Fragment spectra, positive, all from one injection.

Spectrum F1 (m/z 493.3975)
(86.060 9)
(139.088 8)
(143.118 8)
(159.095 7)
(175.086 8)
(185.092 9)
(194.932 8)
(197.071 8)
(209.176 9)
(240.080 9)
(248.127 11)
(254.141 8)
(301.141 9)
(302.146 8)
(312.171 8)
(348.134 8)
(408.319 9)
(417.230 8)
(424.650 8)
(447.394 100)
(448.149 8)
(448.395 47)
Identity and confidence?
Best ion formula, uncertain: C29H53N2O4+. A better scan would help confirm this. (p = 0.73). It comes off at 3.9 min.
Annotated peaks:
  447.394: C28H51N2O2+ (loss of CH2O2)
  248.127: C14H18NO3+
  185.092: C8H13N2O3+
  175.086: C10H11N2O+
  143.118: C7H15N2O+
  139.088: C7H11N2O+
  86.060: C4H8NO+

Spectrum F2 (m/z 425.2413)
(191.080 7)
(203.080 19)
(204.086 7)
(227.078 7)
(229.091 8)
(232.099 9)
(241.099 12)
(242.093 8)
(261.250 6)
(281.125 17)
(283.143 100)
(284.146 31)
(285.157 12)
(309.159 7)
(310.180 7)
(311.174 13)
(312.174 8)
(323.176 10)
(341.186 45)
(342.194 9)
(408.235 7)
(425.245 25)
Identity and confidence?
Ion C25H33N2O4+, likely [M+H]+ of C25H32N2O4; structure open. A better scan would help confirm this. (p = 0.77). It comes off at 4.4 min.
Annotated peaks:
  425.245: C25H33N2O4+ (precursor)
  323.176: C20H23N2O2+ (loss of C5H10O2)
  312.174: C23H22N+ (loss of C2H11NO4)
  311.174: C19H23N2O2+ (loss of C6H10O2)
  310.180: C20H24NO2+ (loss of C5H9NO2)
  309.159: C19H21N2O2+ (loss of C6H12O2)
  285.157: C17H21N2O2+ (loss of C8H12O2)
  283.143: C17H19N2O2+ (loss of C8H14O2)
  281.125: C17H17N2O2+ (loss of C8H16O2)
  241.099: C14H13N2O2+ (loss of C11H20O2)
  227.078: C13H11N2O2+ (loss of C12H22O2)
  203.080: C11H11N2O2+
  191.080: C10H11N2O2+

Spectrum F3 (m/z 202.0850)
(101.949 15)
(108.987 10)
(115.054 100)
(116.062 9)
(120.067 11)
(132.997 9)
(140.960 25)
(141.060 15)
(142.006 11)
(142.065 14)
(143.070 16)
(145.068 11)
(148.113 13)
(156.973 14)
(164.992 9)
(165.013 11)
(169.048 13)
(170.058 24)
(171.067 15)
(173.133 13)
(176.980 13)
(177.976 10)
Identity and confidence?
Best ion formula, uncertain: C12H12NO2+. Much of the strong signal is not assigned to this ion. It comes off at 4.9 min.

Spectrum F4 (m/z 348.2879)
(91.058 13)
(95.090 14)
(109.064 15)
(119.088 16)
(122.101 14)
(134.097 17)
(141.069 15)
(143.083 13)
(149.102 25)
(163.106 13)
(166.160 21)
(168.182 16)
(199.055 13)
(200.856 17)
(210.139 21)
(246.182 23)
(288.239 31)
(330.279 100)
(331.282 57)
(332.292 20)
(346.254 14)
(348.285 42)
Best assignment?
Best ion formula, uncertain: C22H38NO2+. Much of the strong signal is not assigned to this ion. It comes off at 5.0 min.

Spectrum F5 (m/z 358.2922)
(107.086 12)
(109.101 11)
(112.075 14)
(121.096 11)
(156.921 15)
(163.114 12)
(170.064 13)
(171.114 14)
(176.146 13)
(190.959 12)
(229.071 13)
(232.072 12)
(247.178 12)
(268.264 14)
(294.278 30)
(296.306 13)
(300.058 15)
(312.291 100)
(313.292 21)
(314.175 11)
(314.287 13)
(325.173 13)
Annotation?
Best ion formula, uncertain: C20H40NO4+. A better scan would help confirm this. Much of the strong signal is not assigned to this ion. It comes off at 5.0 min.

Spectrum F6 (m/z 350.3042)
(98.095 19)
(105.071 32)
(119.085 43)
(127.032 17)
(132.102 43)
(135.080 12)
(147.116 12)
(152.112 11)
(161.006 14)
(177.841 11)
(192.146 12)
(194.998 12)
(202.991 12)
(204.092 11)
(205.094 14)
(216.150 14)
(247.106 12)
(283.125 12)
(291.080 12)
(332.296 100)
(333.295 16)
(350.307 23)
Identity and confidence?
Best ion formula, uncertain: C22H40NO2+. It comes off at 5.2 min.

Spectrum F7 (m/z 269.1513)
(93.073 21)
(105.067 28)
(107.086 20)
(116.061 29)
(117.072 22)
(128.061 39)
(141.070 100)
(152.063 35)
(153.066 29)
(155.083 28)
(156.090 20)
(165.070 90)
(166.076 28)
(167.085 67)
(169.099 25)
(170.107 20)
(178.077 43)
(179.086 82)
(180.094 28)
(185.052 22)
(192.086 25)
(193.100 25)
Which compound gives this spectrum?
Best ion formula, uncertain: C18H21O2+. A better scan would help confirm this. (p = 0.53). It comes off at 5.5 min.
Annotated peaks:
  193.100: C15H13+ (loss of C3H8O2)
  179.086: C14H11+ (loss of C4H10O2)
  167.085: C13H11+ (loss of C5H10O2)
  165.070: C13H9+ (loss of C5H12O2)
  141.070: C11H9+ (loss of C7H12O2)
  107.086: C8H11+ (loss of C10H10O2)

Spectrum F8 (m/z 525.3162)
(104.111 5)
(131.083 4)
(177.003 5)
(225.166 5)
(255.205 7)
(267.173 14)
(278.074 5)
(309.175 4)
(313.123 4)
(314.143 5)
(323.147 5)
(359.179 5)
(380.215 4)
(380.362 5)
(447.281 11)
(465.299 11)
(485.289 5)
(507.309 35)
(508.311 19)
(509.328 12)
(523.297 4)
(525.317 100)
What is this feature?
Best ion formula, uncertain: C30H46NaO6+. A better scan would help confirm this. (p = 0.65). It comes off at 5.9 min.
Annotated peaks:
  525.317: C30H46NaO6+ (precursor)
  507.309: C30H44NaO5+ (loss of H2O)
  447.281: C28H40NaO3+ (loss of C2H6O3)
  359.179: C19H28NaO5+ (loss of C11H18O)

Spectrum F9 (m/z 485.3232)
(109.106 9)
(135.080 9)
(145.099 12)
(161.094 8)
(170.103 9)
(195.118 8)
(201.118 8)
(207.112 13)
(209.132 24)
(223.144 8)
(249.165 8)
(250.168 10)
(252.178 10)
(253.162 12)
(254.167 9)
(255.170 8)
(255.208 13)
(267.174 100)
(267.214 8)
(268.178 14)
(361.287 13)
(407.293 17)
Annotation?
Best ion formula, uncertain: C30H45O5+. (p = 0.54). It comes off at 5.9 min.
Annotated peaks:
  407.293: C28H39O2+ (loss of C2H6O3)
  361.287: C27H37+ (loss of C3H8O5)
  267.174: C19H23O+
  255.208: C19H27+
  249.165: C19H21+
  209.132: C16H17+
  195.118: C15H15+
  161.094: C11H13O+
  145.099: C11H13+
  135.080: C9H11O+

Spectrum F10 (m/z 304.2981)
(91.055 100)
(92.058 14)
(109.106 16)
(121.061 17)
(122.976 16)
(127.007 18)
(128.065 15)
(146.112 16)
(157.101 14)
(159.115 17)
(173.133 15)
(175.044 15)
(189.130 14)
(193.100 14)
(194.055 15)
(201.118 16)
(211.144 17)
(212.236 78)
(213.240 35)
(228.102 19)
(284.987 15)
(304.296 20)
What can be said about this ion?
Tentatively Benzododecinium, CCCCCCCCCCCC[N+](C)(C)Cc1ccccc1 or a related isomer (C21H38N, [M]+). Much of the strong signal is not assigned to this ion. It comes off at 6.0 min.

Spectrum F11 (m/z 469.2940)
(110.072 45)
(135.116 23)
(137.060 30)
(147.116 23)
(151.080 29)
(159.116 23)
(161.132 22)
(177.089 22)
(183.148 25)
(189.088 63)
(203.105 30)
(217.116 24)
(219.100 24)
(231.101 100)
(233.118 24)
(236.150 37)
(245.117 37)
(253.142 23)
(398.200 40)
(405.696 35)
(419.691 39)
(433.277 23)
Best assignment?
Best ion formula, uncertain: C29H41O5+. (p = 0.57). It comes off at 6.2 min.
Annotated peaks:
  433.277: C29H37O3+ (loss of 2 H2O)
  253.142: C14H21O4+
  245.117: C15H17O3+
  233.118: C14H17O3+
  231.101: C14H15O3+
  219.100: C13H15O3+
  203.105: C13H15O2+
  189.088: C12H13O2+
  177.089: C11H13O2+
  161.132: C12H17+
  159.116: C12H15+
  147.116: C11H15+
  137.060: C8H9O2+
  135.116: C10H15+

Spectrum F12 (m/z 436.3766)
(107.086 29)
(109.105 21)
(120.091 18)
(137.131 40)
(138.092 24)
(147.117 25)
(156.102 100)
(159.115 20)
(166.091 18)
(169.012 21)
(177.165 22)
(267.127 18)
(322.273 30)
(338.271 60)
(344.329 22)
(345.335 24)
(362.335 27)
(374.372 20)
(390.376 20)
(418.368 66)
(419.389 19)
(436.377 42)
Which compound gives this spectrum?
Best ion formula, uncertain: C27H50NO3+. (p = 0.85). It comes off at 6.5 min.
Annotated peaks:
  436.377: C27H50NO3+ (precursor)
  418.368: C27H48NO2+ (loss of H2O)
  390.376: C26H48NO+ (loss of CH2O2)
  345.335: C21H45O3+ (loss of C6H5N)
  344.329: C24H42N+ (loss of C3H8O3)
  338.271: C20H36NO3+ (loss of C7H14)
  322.273: C20H36NO2+ (loss of C7H14O)
  177.165: C13H21+
  159.115: C12H15+
  156.102: C8H14NO2+
  147.117: C11H15+
  138.092: C8H12NO+
  137.131: C10H17+
  107.086: C8H11+
Chance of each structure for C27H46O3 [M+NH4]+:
  7alpha,25-dihydroxycholesterol, CC(CCCC(C)(C)O)C1CCC2C3C(O)C=C4CC(O)CCC4(C)C3CCC12C (9%)
  cholest-5-ene-3beta,7alpha,26-triol, CC(CO)CCCC(C)C1CCC2C3C(O)C=C4CC(O)CCC4(C)C3CCC12C (8%)
  other (83%)

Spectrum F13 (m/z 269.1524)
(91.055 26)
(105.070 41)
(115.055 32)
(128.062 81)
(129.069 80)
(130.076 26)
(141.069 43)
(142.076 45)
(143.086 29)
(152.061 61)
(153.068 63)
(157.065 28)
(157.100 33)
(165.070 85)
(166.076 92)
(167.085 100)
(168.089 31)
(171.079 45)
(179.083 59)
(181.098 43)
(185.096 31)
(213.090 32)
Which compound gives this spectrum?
Best ion formula, uncertain: C18H21O2+. (p = 0.79). It comes off at 6.7 min.
Annotated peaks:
  213.090: C14H13O2+ (loss of C4H8)
  185.096: C13H13O+ (loss of C5H8O)
  179.083: C14H11+ (loss of C4H10O2)
  171.079: C12H11O+ (loss of C6H10O)
  167.085: C13H11+ (loss of C5H10O2)
  165.070: C13H9+ (loss of C5H12O2)
  157.100: C12H13+ (loss of C6H8O2)
  157.065: C11H9O+ (loss of C7H12O)
  153.068: C12H9+ (loss of C6H12O2)
  143.086: C11H11+ (loss of C7H10O2)
  141.069: C11H9+ (loss of C7H12O2)
  129.069: C10H9+ (loss of C8H12O2)
  115.055: C9H7+ (loss of C9H14O2)
  105.070: C8H9+ (loss of C10H12O2)
  91.055: C7H7+ (loss of C11H14O2)

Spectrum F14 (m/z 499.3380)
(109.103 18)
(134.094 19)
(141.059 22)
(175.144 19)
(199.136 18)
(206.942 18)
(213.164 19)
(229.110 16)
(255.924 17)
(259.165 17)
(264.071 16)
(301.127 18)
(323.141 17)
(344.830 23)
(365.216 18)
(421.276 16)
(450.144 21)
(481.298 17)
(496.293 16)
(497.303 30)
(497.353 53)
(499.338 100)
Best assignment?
Best ion formula, uncertain: C29H48NaO5+. Another ion of the same compound would help confirm this. Much of the strong signal is not assigned to this ion. It comes off at 7.0 min.

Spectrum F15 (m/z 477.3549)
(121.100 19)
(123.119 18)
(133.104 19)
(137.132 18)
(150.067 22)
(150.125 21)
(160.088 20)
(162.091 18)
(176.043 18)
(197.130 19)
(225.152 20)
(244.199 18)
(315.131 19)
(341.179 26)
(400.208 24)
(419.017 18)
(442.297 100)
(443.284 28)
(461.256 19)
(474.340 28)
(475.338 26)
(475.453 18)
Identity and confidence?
Best ion formula, uncertain: C29H49O5+. A better scan would help confirm this. Much of the strong signal is not assigned to this ion. It comes off at 7.0 min.

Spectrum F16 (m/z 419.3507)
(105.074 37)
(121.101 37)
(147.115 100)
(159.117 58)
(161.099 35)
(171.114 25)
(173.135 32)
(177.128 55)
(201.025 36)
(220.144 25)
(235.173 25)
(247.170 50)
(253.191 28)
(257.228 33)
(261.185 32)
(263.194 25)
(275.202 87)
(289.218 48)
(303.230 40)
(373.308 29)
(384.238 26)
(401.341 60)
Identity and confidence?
Best ion formula, uncertain: C27H47O3+. (p = 0.85). It comes off at 7.2 min.
Annotated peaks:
  401.341: C27H45O2+ (loss of H2O)
  373.308: C25H41O2+ (loss of C2H6O)
  303.230: C20H31O2+ (loss of C7H16O)
  289.218: C19H29O2+ (loss of C8H18O)
  275.202: C18H27O2+ (loss of C9H20O)
  261.185: C17H25O2+ (loss of C10H22O)
  257.228: C19H29+ (loss of C8H18O3)
  247.170: C16H23O2+ (loss of C11H24O)
  177.128: C12H17O+
  159.117: C12H15+
  147.115: C11H15+
  121.101: C9H13+
Chance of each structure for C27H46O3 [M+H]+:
  7alpha,25-dihydroxycholesterol, CC(CCCC(C)(C)O)C1CCC2C3C(O)C=C4CC(O)CCC4(C)C3CCC12C (23%)
  cholest-5-ene-3beta,7alpha,26-triol, CC(CO)CCCC(C)C1CCC2C3C(O)C=C4CC(O)CCC4(C)C3CCC12C (9%)
  24S,25-dihydroxycholesterol, CC(CCC(O)C(C)(C)O)C1CCC2C3CC=C4CC(O)CCC4(C)C3CCC12C (6%)
  (22R,7alpha)-dihydroxycholesterol, CC(C)CCC(O)C(C)C1CCC2C3C(O)C=C4CC(O)CCC4(C)C3CCC12C (5%)
  other (57%)

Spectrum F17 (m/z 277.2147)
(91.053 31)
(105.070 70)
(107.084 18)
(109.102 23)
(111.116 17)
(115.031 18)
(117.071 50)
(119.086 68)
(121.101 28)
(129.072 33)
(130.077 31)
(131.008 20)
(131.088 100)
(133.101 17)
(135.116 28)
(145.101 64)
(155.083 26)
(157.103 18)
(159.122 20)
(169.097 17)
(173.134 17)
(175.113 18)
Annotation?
Best ion formula, uncertain: C18H29O2+. (p = 0.85). It comes off at 7.2 min.
Annotated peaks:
  175.113: C12H15O+ (loss of C6H14O)
  145.101: C11H13+ (loss of C7H16O2)
  135.116: C10H15+ (loss of C8H14O2)
  133.101: C10H13+ (loss of C8H16O2)
  121.101: C9H13+ (loss of C9H16O2)
  119.086: C9H11+ (loss of C9H18O2)
  117.071: C9H9+ (loss of C9H20O2)
  111.116: C8H15+ (loss of C10H14O2)
  109.102: C8H13+ (loss of C10H16O2)
  107.084: C8H11+ (loss of C10H18O2)
  105.070: C8H9+ (loss of C10H20O2)
  91.053: C7H7+ (loss of C11H22O2)

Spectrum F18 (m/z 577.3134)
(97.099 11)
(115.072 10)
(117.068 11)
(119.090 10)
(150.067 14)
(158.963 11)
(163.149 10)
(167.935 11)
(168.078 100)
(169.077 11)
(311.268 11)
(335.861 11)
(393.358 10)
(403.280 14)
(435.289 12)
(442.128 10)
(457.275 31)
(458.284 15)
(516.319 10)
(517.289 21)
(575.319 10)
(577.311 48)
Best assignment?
Best ion formula, uncertain: C33H46NaO7+. (p = 0.54). It comes off at 7.4 min.
Annotated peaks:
  577.311: C33H46NaO7+ (precursor)
  517.289: C31H42NaO5+ (loss of C2H4O2)
  163.149: C12H19+
  97.099: C7H13+

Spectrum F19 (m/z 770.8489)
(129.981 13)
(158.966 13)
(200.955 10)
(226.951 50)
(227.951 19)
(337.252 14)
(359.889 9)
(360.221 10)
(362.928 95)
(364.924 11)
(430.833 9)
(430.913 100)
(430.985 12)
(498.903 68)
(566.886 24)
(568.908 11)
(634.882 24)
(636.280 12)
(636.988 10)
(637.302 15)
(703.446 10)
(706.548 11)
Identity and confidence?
Probably not a sample metabolite as such: salt cluster ion, C11H7O18F6Na10+. (p = 0.90). It comes off at 9.7 min.

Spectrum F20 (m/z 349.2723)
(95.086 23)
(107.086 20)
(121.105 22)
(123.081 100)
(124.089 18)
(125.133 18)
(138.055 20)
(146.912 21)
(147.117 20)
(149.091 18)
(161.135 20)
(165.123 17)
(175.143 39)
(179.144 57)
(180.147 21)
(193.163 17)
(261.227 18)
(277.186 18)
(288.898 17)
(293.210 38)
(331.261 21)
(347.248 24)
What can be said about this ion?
Best ion formula, uncertain: C22H37O3+. It comes off at 9.8 min.

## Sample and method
Organism listed for the study: Scleractinia
Instrument: maXis
Preparation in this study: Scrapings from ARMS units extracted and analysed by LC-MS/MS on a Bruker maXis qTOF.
Study design: Scrapings from autonomous reef monitoring structures (ARMS) deployed around Papua New Guinea along a known pH gradient were profiled by LC-MS. The study aims to relate the metabolomes of the reef communities to the pH gradient.
Material: ARMS unit scrapings
Setting: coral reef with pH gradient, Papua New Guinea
Method: maXis qTOF LC-MS
Dataset: Papua New Guinea pH gradient ARMS
